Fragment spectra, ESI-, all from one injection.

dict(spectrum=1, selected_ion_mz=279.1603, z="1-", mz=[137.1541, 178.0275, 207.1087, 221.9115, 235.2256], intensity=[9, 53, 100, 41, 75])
Ion formula probably C16H23O4-. This scan alone may not settle the call. Some main peaks are unassigned, so the spectrum may be mixed. Elutes at 77.9 min. Collision energy 35.

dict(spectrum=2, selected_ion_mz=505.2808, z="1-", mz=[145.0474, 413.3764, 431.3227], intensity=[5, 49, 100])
The ion is C28H41O8-. This scan alone may not settle the call. Some main peaks are unassigned, so the spectrum may be mixed. Elutes at 77.1 min. Collision energy 35.

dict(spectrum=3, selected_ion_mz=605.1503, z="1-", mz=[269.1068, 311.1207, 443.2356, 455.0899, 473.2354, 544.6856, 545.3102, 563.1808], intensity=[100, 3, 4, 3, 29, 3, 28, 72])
The ion is C28H29O15-. This scan alone may not settle the call. Some main peaks are unassigned, so the spectrum may be mixed. Elutes at 77.9 min. Collision energy 35.

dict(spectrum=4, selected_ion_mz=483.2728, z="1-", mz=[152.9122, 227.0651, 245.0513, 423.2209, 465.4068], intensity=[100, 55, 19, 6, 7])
Ion formula probably C22H44O9P-. This scan alone may not settle the call. Some main peaks are unassigned, so the spectrum may be mixed. Elutes at 77.3 min. Collision energy 35.

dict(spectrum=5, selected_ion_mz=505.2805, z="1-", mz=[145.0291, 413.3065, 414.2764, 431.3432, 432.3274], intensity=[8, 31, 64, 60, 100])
Ion formula probably C28H41O8-. Some main peaks are unassigned, so the spectrum may be mixed. Elutes at 77.4 min. Collision energy 35.

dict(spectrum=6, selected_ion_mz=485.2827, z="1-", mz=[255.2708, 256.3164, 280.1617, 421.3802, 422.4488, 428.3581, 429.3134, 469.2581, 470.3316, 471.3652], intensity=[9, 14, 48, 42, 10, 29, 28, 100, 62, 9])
Ion formula probably C29H42O4P-. Some main peaks are unassigned, so the spectrum may be mixed. Elutes at 77.0 min. Collision energy 35.

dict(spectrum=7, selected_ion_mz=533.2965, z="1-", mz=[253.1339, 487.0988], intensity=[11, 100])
The ion is C26H45O11-. This scan alone may not settle the call. Some main peaks are unassigned, so the spectrum may be mixed. Elutes at 77.9 min. Collision energy 35.

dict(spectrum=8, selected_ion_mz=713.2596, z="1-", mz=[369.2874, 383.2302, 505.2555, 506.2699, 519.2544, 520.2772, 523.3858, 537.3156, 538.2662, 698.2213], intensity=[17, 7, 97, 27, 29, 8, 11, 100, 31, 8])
The ion is C40H41O12-. This scan alone may not settle the call. Some main peaks are unassigned, so the spectrum may be mixed. Elutes at 76.8 min. Collision energy 35.

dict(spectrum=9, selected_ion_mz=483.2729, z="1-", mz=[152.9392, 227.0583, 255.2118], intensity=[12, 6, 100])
Tentatively the lipid LPG 16:0 (C22H45O9P, [M-H]-). This scan alone may not settle the call. Estimated probability 0.67. Elutes at 77.3 min. Collision energy 35.
Peak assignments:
  255.2118 C19H27-

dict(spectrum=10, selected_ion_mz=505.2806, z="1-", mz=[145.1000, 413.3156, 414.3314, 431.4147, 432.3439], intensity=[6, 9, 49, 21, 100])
The ion is C28H41O8-. This scan alone may not settle the call. Some main peaks are unassigned, so the spectrum may be mixed. Elutes at 77.2 min. Collision energy 35.

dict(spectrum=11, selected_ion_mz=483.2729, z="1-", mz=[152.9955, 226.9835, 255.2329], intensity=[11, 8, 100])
Tentatively the lipid LPG 16:0 (C22H45O9P, [M-H]-). Estimated probability 0.54. Elutes at 76.8 min. Collision energy 35.
Peak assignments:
  255.2329 C16H31O2-
  152.9955 C3H6O5P-

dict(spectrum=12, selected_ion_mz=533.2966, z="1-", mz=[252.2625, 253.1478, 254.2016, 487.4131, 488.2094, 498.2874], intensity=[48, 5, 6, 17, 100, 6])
The ion is C26H45O11-. This scan alone may not settle the call. Some main peaks are unassigned, so the spectrum may be mixed. Elutes at 78.0 min. Collision energy 35.

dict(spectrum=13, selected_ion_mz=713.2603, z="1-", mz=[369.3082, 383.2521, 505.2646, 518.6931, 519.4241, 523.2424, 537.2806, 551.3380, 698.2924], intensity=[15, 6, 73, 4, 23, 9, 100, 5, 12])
The ion is C40H41O12-. This scan alone may not settle the call. Elutes at 76.8 min. Collision energy 35.

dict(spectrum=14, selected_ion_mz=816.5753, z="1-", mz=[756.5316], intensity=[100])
Tentatively the lipid PC 34:2 (C42H80NO8P, [M+CH3COO]-). Estimated probability 0.64. Elutes at 77.3 min. Collision energy 35.
Peak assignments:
  756.5316 C42H77O9P-•

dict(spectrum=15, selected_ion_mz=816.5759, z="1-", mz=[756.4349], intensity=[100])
The ion is C44H83NO10P-. Some main peaks are unassigned, so the spectrum may be mixed. Elutes at 77.2 min. Collision energy 35.

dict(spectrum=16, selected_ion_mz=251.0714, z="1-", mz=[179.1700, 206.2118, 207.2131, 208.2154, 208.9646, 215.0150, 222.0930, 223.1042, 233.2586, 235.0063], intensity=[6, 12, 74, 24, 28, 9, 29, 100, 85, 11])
Ion formula probably C16H11O3-. This scan alone may not settle the call. Elutes at 77.9 min. Collision energy 35.

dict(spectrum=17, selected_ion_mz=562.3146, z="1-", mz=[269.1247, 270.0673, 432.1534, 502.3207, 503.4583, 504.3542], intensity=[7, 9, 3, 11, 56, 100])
Ion formula probably C27H49NO9P-. Another ion of the same compound would help confirm this. Some main peaks are unassigned, so the spectrum may be mixed. Elutes at 76.9 min. Collision energy 35.

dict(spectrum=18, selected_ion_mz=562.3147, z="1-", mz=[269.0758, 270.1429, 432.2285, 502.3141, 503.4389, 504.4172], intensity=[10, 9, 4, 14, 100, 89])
Ion formula probably C27H49NO9P-. Some main peaks are unassigned, so the spectrum may be mixed. Elutes at 76.8 min. Collision energy 35.

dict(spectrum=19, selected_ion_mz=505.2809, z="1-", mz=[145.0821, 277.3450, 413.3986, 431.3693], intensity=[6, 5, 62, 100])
The ion is C28H41O8-. This scan alone may not settle the call. Some main peaks are unassigned, so the spectrum may be mixed. Elutes at 77.1 min. Collision energy 35.

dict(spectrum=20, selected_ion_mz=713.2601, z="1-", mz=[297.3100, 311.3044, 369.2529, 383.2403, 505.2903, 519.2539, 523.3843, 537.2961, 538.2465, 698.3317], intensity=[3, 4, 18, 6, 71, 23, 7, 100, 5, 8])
The ion is C40H41O12-. This scan alone may not settle the call. Elutes at 76.7 min. Collision energy 35.

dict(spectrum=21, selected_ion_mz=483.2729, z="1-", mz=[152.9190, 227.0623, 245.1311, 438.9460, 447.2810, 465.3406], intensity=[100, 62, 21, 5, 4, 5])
Ion formula probably C22H44O9P-. This scan alone may not settle the call. Some main peaks are unassigned, so the spectrum may be mixed. Elutes at 76.9 min. Collision energy 35.

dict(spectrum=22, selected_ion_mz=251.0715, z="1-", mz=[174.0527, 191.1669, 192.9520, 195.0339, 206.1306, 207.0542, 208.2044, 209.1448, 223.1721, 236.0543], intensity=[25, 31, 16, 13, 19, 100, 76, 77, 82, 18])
Ion formula probably C16H11O3-. This scan alone may not settle the call. Elutes at 76.9 min. Collision energy 35.

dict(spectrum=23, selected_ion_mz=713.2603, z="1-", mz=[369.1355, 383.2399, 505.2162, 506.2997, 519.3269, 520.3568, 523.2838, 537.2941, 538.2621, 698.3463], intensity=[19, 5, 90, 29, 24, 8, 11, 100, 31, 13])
The ion is C40H41O12-. This scan alone may not settle the call. Elutes at 76.8 min. Collision energy 35.

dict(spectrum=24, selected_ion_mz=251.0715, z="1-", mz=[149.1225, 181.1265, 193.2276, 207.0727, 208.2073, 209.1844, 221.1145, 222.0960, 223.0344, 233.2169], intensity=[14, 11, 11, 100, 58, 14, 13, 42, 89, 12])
Ion formula probably C16H11O3-. This scan alone may not settle the call. Elutes at 76.9 min. Collision energy 35.

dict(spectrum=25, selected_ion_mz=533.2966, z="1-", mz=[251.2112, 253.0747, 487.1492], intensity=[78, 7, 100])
The ion is C26H45O11-. This scan alone may not settle the call. Some main peaks are unassigned, so the spectrum may be mixed. Elutes at 77.9 min. Collision energy 35.

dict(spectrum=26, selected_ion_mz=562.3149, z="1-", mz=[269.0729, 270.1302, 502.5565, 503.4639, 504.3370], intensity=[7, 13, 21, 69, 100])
Ion formula probably C27H49NO9P-. Some main peaks are unassigned, so the spectrum may be mixed. Elutes at 76.8 min. Collision energy 35.

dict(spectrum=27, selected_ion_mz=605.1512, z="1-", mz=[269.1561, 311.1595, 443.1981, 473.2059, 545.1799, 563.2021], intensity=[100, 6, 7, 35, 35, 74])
The ion is C28H29O15-. This scan alone may not settle the call. Some main peaks are unassigned, so the spectrum may be mixed. Elutes at 76.5 min. Collision energy 35.

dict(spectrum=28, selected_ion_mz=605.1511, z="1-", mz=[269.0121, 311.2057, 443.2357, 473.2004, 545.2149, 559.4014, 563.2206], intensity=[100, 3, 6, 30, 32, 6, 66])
The ion is C28H29O15-. This scan alone may not settle the call. Some main peaks are unassigned, so the spectrum may be mixed. Elutes at 77.4 min. Collision energy 35.

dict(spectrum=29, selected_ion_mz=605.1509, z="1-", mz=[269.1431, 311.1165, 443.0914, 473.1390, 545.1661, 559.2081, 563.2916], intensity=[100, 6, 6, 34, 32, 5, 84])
The ion is C28H29O15-. This scan alone may not settle the call. Some main peaks are unassigned, so the spectrum may be mixed. Elutes at 77.4 min. Collision energy 35.

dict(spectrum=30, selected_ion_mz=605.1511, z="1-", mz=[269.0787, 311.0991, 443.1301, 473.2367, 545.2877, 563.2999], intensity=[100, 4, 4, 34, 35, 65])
The ion is C28H29O15-. This scan alone may not settle the call. Some main peaks are unassigned, so the spectrum may be mixed. Elutes at 77.0 min. Collision energy 35.

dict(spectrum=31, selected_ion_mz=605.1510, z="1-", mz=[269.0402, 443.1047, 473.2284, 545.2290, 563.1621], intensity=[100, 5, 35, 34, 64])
The ion is C28H29O15-. This scan alone may not settle the call. Some main peaks are unassigned, so the spectrum may be mixed. Elutes at 77.0 min. Collision energy 35.

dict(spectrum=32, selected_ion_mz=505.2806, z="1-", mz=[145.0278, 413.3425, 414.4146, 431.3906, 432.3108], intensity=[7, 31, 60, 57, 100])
Ion formula probably C28H41O8-. Some main peaks are unassigned, so the spectrum may be mixed. Elutes at 77.3 min. Collision energy 35.

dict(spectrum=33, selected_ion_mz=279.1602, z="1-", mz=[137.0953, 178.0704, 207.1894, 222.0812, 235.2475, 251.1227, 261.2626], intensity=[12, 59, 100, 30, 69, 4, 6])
Ion formula probably C16H23O4-. This scan alone may not settle the call. Some main peaks are unassigned, so the spectrum may be mixed. Elutes at 77.8 min. Collision energy 35.

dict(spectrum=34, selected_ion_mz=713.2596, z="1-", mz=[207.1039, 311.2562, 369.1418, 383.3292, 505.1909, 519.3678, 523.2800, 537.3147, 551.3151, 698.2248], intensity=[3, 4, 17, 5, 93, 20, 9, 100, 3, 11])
The ion is C40H41O12-. This scan alone may not settle the call. Some main peaks are unassigned, so the spectrum may be mixed. Elutes at 76.8 min. Collision energy 35.

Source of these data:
Listed for the study as a whole: Petroselinum crispum, blank sample
Acquired on: LTQ-FT (Thermo Fisher Scientific)
This injection: treatment: greenhouse grown, 34S labeled; organism: Petroselinum crispum; cultivar: Paramount; tissue: shoot
Study: LC-MS analysis of parsley
Repository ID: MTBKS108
